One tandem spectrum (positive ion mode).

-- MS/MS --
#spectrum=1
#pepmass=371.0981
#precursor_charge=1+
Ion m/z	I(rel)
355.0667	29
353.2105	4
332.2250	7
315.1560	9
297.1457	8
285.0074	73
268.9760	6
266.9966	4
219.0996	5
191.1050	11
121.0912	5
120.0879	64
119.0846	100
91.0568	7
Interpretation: Reads as siloxane background ion. RT 15.4 min.

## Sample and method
Species: Homo sapiens
MS platform: LTQ Orbitrap Velos
Preparation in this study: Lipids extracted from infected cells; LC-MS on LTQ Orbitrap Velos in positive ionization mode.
Time: 0 h post-infection
Material: cells
Dose: MOI 5
Treatment: icSARS-CoV delta ORF6 mutant infection
Method: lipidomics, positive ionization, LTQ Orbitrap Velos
Strain: 2B4
Title: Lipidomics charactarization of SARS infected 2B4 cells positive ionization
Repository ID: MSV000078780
